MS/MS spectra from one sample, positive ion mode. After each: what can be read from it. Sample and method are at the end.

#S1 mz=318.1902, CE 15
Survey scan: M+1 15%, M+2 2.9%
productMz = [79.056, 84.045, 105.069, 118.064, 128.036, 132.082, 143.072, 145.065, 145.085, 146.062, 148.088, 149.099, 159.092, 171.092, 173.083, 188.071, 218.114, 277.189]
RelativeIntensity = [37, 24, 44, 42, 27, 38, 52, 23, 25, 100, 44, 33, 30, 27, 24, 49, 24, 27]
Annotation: Best ion formula, uncertain: C15H28NO6+. This spectrum alone may not be enough to confirm it. (p = 0.51). tR 2.2 min.
Peaks: 145.085 C7H13O3+ | 145.065 C10H9O+ | 143.072 C7H11O3+ | 105.069 C8H9+ | 79.056 C6H7+

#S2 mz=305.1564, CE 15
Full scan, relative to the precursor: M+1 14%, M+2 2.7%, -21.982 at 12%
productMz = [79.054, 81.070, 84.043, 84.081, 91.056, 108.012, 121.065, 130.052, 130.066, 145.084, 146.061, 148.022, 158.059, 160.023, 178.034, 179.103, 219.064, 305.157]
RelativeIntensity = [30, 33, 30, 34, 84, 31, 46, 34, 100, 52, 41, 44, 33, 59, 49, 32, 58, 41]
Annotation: Fragments with one fitting formula: 130.066 C9H8N+, 84.081 C5H10N+, 79.054 C6H7+. Commonly read as 130.066 (indole methylene), 84.081 (lysine or pipecolate immonium), though other structures fit. tR 2.2 min.

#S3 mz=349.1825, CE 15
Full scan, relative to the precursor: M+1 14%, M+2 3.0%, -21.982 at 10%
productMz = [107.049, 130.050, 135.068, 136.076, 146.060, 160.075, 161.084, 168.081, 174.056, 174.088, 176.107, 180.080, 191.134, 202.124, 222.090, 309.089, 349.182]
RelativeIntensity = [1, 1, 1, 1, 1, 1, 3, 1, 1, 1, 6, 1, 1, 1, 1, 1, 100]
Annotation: Best ion formula, uncertain: C14H30NaO8+. This ion alone may not settle the call. tR 2.2 min.

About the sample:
Mass spectrometer: Waters SYNAPT G2-S
